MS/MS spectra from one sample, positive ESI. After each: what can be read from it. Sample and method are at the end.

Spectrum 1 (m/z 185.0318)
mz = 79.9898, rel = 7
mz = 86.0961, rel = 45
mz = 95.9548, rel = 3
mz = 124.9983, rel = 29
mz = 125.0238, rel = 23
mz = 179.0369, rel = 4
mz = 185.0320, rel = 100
Tentative composition C5H10KN2O3+. Another ion of the same compound would help confirm this. Elutes at 0.3 min.

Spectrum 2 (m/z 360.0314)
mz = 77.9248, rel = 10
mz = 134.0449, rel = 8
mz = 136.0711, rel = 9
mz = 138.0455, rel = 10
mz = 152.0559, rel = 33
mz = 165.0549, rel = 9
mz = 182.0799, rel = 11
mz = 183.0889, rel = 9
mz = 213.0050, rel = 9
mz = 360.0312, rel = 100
Unassigned. Elutes at 0.4 min.

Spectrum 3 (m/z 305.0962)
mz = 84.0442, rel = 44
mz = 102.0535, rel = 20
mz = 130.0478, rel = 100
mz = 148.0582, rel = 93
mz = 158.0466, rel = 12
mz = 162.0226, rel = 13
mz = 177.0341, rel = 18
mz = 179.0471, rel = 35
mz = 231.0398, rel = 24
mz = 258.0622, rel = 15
Ion formula C11H17N2O8+; adduct and structure open. A better scan would help confirm this. Elutes at 0.5 min.

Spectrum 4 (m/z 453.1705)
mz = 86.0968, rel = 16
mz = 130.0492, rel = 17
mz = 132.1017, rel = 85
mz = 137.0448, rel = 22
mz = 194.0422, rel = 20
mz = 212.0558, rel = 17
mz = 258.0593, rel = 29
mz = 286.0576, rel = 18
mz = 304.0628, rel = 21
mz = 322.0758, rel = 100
Low-mass fragments fit 132.1017 C6H14NO2+, 130.0492 C5H8NO3+, 86.0968 C5H12N+. Often a marker: 86.0968 (leucine or isoleucine immonium); isomers are possible. Elutes at 0.6 min.

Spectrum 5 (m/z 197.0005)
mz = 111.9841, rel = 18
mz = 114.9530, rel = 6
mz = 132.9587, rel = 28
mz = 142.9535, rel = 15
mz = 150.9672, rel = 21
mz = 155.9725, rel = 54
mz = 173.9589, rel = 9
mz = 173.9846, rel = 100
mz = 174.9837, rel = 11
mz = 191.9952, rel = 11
Reads as inorganic or metal-containing ion. Confidence 0.80. Elutes at 0.7 min.

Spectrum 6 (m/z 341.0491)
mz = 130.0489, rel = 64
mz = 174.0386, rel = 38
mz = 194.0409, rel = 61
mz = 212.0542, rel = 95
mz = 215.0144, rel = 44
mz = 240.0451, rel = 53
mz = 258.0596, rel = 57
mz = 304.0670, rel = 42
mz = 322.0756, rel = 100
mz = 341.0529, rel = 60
Low-mass fragments fit 130.0489 C5H8NO3+. Elutes at 0.7 min.

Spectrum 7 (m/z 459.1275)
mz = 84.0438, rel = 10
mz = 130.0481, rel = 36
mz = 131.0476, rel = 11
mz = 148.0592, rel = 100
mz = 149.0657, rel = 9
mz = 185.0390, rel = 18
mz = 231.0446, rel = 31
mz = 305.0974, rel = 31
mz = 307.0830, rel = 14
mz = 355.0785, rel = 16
Reads as metal adduct ion. Confidence 0.52. Elutes at 0.7 min.

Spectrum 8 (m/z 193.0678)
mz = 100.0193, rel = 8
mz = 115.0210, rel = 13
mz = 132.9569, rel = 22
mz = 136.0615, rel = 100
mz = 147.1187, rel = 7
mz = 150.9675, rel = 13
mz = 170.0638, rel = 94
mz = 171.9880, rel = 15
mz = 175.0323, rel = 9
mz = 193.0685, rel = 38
Mass differences fit C6H6 to 115.0210. Elutes at 0.9 min.

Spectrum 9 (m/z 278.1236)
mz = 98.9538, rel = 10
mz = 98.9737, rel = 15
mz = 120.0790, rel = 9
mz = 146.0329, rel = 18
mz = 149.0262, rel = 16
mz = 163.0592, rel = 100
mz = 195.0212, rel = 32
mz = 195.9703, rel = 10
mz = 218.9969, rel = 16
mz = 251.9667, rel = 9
Tentative composition C12H16N5O3+. Much of the strong signal is not assigned to this ion. Elutes at 1.0 min.

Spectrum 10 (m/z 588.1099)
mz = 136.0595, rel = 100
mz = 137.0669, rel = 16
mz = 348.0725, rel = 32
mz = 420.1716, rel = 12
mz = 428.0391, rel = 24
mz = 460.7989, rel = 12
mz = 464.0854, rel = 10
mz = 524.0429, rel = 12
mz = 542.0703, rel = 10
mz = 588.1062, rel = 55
Ion C17H28N5O14P2+, likely [M+H]+ of C17H27N5O14P2; structure open. Class: Purine nucleotides. Confidence 0.83. Elutes at 1.5 min.
Ranked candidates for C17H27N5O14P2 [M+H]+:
0.45 CCOC1OC(COP(=O)(O)OP(=O)(O)OCC2OC(n3cnc4c(N)ncnc43)C(O)C2O)C(O)C1O
0.07 Nc1ncnc2c1ncn2C1OC(COP(=O)(O)OP(=O)(O)OC2CC(CO)C(O)C(O)C2O)C(O)C1O
0.03 CC1OC(COP(=O)(O)OP(=O)(O)OCC2OC(n3cnc4c(N)ncnc43)C(O)C2O)C(O)C(O)C1O (in silico)
0.45 not listed
Peak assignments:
588.1062 = C17H28N5O14P2+ precursor
524.0429 = C16H20N3O13P2+ loss of CH8N2O
428.0391 = C15H16N3O8P2+
420.1716 = C15H26N5O9+
348.0725 = C15H15N3O5P+
136.0595 = C4H10NO4+

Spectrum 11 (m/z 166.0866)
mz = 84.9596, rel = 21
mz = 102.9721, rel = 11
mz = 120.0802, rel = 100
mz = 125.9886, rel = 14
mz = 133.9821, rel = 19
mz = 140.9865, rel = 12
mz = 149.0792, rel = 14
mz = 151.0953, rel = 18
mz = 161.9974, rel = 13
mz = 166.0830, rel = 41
Tentative composition C9H12NO2+. A better scan would help confirm this. Elutes at 1.5 min.

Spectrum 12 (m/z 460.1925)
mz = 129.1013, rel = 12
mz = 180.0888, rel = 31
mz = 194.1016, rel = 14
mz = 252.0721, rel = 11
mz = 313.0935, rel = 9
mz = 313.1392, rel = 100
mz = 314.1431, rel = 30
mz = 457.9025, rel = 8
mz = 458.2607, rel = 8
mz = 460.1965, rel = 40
[M+H]+ of C20H25N7O6; best candidate, uncertain: 5-methyltetrahydrofolic acid, CN1c2c(nc(N)[nH]c2=O)NCC1CNc1ccc(C(=O)NC(CCC(=O)O)C(=O)O)cc1. Class: Pteridines and derivatives. Confidence 0.56. Elutes at 1.7 min.
Ranked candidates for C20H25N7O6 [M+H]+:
0.56 5-methyltetrahydrofolic acid, CN1c2c(nc(N)[nH]c2=O)NCC1CNc1ccc(C(=O)NC(CCC(=O)O)C(=O)O)cc1
0.13 Nc1nc2c(c(=O)[nH]1)NC(CCNc1ccc(C(=O)NC(CCC(=O)O)C(=O)O)cc1)CN2
0.31 not listed
Peak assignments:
460.1965 = C20H26N7O6+ precursor
252.0721 = C9H10N5O4+
194.1016 = C7H16NO5+
180.0888 = C9H12N2O2+•
129.1013 = C6H13N2O+

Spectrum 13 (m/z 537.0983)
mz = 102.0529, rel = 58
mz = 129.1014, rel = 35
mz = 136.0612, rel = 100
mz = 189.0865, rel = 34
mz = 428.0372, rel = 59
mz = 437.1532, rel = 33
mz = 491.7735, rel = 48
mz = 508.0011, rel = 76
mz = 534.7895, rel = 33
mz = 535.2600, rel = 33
Low-mass fragments fit 136.0612 C5H6N5+. Often a marker: 136.0612 (protonated adenine); isomers are possible. Elutes at 1.8 min.

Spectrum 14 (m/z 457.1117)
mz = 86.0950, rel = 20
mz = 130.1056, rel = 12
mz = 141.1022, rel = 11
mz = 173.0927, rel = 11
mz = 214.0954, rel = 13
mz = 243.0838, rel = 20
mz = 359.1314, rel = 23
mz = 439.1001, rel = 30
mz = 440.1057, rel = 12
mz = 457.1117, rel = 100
[M+H]+ of C17H21N4O9P; best candidate, uncertain: flavin mononucleotide, Cc1cc2nc3c(O)nc(=O)nc-3n(CC(O)C(O)C(O)COP(=O)(O)O)c2cc1C. Elutes at 1.9 min.

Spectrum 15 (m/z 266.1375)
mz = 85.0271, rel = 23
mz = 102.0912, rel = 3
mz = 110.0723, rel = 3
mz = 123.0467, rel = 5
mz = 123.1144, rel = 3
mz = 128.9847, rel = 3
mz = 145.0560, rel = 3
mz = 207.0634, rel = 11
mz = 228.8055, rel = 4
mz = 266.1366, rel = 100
Tentative composition C14H20NO4+. Elutes at 1.9 min.

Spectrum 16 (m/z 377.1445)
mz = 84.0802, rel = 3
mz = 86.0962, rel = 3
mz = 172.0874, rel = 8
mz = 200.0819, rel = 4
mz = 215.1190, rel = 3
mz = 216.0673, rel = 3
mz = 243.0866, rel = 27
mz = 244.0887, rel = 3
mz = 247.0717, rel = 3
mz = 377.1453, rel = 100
[M+H]+ of C17H20N4O6; best candidate, uncertain: Riboflavin, Cc1cc2nc3c(=O)[nH]c(=O)nc-3n(CC(O)C(O)C(O)CO)c2cc1C. Class: Pteridines and derivatives. Confidence 0.56. Elutes at 2.0 min.
Ranked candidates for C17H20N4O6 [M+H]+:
0.56 Riboflavin, Cc1cc2nc3c(=O)[nH]c(=O)nc-3n(CC(O)C(O)C(O)CO)c2cc1C
0.07 Cc1ccc2c(nc3c(=O)[nH]c(=O)nc-3n2CC(O)C(O)C(O)CO)c1C
0.37 not listed
Peak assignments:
377.1453 = C17H21N4O6+ precursor
216.0673 = C15H8N2+•
200.0819 = C11H10N3O+
172.0874 = C12H12O+•
86.0962 = C5H12N+
84.0802 = C5H10N+

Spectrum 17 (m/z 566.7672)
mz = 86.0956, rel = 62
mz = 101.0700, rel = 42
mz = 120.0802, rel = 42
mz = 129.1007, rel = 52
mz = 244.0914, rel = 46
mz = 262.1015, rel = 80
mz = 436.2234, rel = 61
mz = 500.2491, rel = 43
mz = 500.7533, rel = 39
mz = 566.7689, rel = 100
Low-mass fragments fit 120.0802 C8H10N+, 101.0700 C4H9N2O+, 86.0956 C5H12N+. Often a marker: 120.0802 (phenylalanine immonium), 86.0956 (leucine or isoleucine immonium); isomers are possible. Elutes at 2.0 min.

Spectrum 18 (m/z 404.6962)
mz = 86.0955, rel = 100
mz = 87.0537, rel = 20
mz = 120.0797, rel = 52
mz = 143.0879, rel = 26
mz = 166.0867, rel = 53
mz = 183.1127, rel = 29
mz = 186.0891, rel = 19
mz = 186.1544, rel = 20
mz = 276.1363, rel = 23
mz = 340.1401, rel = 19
Low-mass fragments fit 120.0797 C8H10N+, 86.0955 C5H12N+. Often a marker: 120.0797 (phenylalanine immonium), 86.0955 (leucine or isoleucine immonium); isomers are possible. Elutes at 2.1 min.

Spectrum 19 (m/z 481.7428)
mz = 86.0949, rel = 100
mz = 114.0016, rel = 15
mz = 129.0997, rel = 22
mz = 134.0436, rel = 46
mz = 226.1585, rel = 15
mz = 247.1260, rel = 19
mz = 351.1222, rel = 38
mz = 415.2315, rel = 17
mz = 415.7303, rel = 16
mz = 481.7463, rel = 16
Not annotated. Elutes at 2.1 min.

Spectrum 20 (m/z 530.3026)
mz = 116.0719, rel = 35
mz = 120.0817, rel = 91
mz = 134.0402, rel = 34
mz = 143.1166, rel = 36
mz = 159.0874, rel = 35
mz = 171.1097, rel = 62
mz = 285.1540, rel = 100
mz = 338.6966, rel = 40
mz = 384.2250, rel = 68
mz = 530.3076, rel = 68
Unknown. Elutes at 2.2 min.

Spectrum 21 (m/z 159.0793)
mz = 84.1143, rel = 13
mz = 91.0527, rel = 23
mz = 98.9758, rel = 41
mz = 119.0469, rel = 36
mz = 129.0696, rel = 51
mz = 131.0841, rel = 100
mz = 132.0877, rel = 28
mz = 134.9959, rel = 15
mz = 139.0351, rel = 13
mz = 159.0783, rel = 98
Mass differences fit CO to 131.0841, CH2O to 129.0696. Low-mass fragments fit 129.0696 C10H9+. Elutes at 2.2 min.

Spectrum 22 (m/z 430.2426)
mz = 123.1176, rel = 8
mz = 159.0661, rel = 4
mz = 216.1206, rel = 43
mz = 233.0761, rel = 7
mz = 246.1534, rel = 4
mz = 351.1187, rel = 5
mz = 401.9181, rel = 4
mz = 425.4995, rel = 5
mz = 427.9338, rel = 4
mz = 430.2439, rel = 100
Ion formula C21H36NO8+; adduct and structure open. A better scan would help confirm this. Elutes at 2.2 min.

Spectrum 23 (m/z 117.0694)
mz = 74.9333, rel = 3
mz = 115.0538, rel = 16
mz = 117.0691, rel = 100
Ion formula C9H9+; adduct and structure open. Elutes at 2.2 min.

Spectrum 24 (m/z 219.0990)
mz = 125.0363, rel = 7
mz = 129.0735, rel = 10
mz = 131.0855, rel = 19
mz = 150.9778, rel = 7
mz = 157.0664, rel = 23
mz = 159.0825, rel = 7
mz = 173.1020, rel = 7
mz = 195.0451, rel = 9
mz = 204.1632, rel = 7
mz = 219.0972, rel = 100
Ion formula C11H16NaO3+; adduct and structure open. Another ion of the same compound would help confirm this. Elutes at 2.3 min.

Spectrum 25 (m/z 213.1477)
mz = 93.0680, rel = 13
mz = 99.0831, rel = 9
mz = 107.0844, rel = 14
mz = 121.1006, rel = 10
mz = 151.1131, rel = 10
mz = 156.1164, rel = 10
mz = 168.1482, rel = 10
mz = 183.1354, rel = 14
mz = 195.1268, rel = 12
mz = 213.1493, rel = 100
Low-mass fragments fit 168.1482 C9H18N3+, 121.1006 C9H13+, 107.0844 C8H11+. Elutes at 2.4 min.

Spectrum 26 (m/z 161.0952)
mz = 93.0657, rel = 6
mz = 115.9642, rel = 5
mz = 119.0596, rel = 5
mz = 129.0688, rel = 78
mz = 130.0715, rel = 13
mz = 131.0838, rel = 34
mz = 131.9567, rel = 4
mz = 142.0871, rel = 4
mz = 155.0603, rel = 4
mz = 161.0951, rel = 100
Tentative composition C11H13O+. May be an in-source fragment. Confidence 0.65. Elutes at 2.6 min.
Peak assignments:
161.0951 = C11H13O+ precursor
129.0688 = C10H9+ loss of CH4O

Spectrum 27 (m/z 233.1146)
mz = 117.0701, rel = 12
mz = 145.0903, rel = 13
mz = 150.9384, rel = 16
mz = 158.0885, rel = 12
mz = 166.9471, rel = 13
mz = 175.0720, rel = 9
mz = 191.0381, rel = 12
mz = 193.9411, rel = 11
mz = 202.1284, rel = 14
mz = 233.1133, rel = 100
Ion formula C12H18NaO3+; adduct and structure open. Another ion of the same compound would help confirm this. Elutes at 2.7 min.

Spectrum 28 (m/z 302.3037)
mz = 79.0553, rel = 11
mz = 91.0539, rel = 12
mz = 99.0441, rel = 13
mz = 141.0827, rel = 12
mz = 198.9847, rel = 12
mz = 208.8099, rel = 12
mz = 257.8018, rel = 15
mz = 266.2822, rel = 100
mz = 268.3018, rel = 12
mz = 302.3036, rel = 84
Ion formula C18H40NO2+; adduct and structure open. A better scan would help confirm this. Elutes at 2.9 min.

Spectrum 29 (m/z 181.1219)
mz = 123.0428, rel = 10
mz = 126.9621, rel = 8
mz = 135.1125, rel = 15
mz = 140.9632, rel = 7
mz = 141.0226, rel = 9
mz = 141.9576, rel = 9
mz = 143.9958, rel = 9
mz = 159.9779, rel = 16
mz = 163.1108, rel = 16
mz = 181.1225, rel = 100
Ion C11H17O2+, likely [M+H]+ of C11H16O2; structure open. Elutes at 2.9 min.

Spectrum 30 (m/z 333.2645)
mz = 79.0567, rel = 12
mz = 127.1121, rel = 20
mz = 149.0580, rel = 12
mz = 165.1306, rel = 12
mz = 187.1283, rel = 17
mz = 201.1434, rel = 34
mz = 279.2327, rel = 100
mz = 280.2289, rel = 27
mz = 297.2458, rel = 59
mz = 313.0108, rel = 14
Tentative composition C18H37O5+. A better scan would help confirm this. Elutes at 3.1 min.

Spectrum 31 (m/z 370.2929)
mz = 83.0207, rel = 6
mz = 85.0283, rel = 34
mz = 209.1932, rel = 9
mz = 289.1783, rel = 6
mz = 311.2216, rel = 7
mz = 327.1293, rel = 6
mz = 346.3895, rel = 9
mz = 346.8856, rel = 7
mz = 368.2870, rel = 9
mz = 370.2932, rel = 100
Tentative composition C21H40NO4+. A better scan would help confirm this. Elutes at 3.5 min.

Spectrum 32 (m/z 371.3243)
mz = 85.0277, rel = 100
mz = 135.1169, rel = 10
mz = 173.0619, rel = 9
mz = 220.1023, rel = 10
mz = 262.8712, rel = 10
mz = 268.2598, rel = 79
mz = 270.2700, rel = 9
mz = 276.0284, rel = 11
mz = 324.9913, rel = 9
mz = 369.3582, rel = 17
Tentative composition C21H43N2O3+. A better scan would help confirm this. Elutes at 3.5 min.

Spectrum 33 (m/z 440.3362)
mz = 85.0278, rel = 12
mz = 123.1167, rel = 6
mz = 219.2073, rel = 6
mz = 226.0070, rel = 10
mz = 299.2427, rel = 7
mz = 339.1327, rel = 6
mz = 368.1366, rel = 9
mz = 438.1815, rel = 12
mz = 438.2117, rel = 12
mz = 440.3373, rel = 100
Tentative composition C25H46NO5+. Elutes at 3.6 min.

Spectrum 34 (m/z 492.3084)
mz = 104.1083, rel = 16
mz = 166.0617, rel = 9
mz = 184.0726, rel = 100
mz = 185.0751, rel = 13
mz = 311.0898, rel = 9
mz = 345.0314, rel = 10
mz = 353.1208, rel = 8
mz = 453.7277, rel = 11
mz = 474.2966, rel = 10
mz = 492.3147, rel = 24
Probably LPC 16:2, C24H46NO7P, as [M+H]+. Confidence 0.74. Elutes at 3.6 min.
Peak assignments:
474.2966 = C24H45NO6P+ loss of H2O
184.0726 = C5H15NO4P+
166.0617 = C5H13NO3P+

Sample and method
Species: Mus musculus
Mass spectrometer: Bruker impact HD (Q-TOF)
Preparation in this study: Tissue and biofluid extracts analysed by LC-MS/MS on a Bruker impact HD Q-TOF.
Time: embryonic day 17.5
Study: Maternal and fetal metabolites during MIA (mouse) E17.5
